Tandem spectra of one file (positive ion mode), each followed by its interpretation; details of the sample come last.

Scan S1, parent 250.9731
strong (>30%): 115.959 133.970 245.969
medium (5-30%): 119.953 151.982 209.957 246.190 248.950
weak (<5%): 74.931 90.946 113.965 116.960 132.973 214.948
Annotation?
Likely inorganic or metal-containing ion. Observed at 12.9 min.

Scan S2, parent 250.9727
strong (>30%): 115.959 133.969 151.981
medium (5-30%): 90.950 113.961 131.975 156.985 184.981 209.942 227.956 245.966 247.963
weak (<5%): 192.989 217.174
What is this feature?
Likely inorganic or metal-containing ion. Observed at 12.9 min.

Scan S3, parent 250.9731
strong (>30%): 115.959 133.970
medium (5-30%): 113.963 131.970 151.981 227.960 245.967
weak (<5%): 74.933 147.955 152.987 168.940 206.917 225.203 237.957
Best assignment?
Likely inorganic or metal-containing ion. Observed at 12.9 min.

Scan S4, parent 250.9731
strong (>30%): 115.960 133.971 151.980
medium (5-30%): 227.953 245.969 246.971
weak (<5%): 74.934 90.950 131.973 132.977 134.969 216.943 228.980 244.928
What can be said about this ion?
Likely inorganic or metal-containing ion. Observed at 12.8 min.

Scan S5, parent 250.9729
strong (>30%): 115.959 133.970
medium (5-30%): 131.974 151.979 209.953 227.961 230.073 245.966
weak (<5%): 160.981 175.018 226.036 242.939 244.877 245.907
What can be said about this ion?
Likely inorganic or metal-containing ion. Observed at 12.9 min.

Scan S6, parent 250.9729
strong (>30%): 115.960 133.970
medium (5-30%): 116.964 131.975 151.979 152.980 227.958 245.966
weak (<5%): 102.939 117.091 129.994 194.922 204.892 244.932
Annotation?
Likely inorganic or metal-containing ion. Observed at 12.8 min.

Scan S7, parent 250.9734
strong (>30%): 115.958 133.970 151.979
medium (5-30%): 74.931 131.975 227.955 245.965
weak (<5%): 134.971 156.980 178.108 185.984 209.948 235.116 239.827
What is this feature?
Likely inorganic or metal-containing ion. Observed at 12.8 min.

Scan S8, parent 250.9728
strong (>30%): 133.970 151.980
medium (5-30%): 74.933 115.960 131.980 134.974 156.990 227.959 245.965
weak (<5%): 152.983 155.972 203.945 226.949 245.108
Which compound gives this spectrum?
Likely inorganic or metal-containing ion. Observed at 12.8 min.

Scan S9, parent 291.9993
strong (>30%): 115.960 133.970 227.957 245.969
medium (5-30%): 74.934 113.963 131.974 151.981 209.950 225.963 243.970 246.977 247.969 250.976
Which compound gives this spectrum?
Likely inorganic or metal-containing ion. Observed at 12.8 min.

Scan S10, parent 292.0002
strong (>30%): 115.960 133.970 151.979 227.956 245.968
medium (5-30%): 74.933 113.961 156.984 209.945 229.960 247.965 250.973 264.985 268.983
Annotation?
Likely inorganic or metal-containing ion. Observed at 12.8 min.

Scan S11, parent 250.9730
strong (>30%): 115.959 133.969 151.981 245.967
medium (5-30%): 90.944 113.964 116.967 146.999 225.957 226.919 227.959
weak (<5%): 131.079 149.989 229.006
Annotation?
Likely inorganic or metal-containing ion. Observed at 12.9 min.

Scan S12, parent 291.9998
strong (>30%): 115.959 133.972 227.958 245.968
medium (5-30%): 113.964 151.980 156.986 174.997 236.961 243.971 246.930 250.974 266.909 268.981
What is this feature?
Likely inorganic or metal-containing ion. Observed at 12.9 min.

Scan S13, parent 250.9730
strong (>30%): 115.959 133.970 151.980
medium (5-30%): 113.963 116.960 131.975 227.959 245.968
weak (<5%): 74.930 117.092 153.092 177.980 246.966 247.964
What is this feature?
Likely inorganic or metal-containing ion. Observed at 12.8 min.

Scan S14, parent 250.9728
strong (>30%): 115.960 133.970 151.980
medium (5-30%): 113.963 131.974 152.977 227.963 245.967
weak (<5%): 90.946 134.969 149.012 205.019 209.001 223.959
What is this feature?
Likely inorganic or metal-containing ion. Observed at 12.8 min.

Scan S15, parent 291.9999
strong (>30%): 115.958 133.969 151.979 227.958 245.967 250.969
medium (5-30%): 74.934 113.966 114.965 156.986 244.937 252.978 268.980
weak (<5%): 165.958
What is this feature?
Likely inorganic or metal-containing ion. Observed at 12.9 min.

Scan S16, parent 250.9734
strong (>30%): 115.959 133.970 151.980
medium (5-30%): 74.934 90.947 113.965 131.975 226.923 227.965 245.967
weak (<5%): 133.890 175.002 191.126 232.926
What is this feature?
Likely inorganic or metal-containing ion. Observed at 12.7 min.

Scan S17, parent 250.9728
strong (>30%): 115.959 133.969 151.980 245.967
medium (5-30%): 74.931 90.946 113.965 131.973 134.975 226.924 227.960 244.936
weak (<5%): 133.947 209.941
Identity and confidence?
Likely inorganic or metal-containing ion. Observed at 12.9 min.

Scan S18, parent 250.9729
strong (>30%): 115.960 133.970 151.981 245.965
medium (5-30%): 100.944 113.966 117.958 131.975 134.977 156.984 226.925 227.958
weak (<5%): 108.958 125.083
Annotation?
Likely inorganic or metal-containing ion. Observed at 12.8 min.

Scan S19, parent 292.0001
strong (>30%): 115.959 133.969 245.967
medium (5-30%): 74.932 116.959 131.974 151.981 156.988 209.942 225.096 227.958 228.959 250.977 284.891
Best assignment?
Likely inorganic or metal-containing ion. Observed at 12.7 min.

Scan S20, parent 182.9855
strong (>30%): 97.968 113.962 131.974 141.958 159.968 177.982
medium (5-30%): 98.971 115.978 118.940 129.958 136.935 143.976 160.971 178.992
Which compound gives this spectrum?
Likely inorganic or metal-containing ion. Observed at 12.8 min.

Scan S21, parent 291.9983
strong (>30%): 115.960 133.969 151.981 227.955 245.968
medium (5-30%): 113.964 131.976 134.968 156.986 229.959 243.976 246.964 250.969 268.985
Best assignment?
Likely inorganic or metal-containing ion. Observed at 12.8 min.

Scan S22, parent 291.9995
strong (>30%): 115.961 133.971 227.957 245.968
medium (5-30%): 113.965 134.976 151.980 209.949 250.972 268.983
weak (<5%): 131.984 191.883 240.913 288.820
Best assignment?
Likely inorganic or metal-containing ion. Observed at 12.9 min.

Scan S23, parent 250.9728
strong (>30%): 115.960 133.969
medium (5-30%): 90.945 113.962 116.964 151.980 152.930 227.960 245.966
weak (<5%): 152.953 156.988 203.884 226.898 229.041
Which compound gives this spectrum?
Likely inorganic or metal-containing ion. Observed at 12.9 min.

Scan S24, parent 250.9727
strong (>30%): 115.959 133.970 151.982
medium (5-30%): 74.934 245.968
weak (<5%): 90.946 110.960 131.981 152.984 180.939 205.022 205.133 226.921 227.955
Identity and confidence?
Likely inorganic or metal-containing ion. Observed at 12.9 min.

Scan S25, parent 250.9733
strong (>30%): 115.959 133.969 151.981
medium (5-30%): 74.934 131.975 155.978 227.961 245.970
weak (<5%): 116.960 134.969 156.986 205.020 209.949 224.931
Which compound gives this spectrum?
Likely inorganic or metal-containing ion. Observed at 12.9 min.

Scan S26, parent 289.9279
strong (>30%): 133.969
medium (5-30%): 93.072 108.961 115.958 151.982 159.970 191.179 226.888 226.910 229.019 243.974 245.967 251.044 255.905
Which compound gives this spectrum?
Likely inorganic or metal-containing ion. Observed at 12.8 min.

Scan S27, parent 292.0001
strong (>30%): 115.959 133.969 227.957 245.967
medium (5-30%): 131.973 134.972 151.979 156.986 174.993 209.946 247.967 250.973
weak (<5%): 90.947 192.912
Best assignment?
Likely inorganic or metal-containing ion. Observed at 12.8 min.

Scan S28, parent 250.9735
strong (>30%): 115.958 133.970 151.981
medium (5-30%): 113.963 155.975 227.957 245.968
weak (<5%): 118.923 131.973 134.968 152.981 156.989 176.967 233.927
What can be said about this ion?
Likely inorganic or metal-containing ion. Observed at 12.9 min.

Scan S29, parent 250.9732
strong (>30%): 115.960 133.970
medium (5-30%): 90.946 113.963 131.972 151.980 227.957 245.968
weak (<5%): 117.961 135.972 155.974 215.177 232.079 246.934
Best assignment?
Likely inorganic or metal-containing ion. Observed at 12.9 min.

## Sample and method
Organism or sample type: Homo sapiens
Instrument: maXis
Extract: 90% ethanol
Material: feces (swab extract)
Project: AMG 500 09202016
Tags: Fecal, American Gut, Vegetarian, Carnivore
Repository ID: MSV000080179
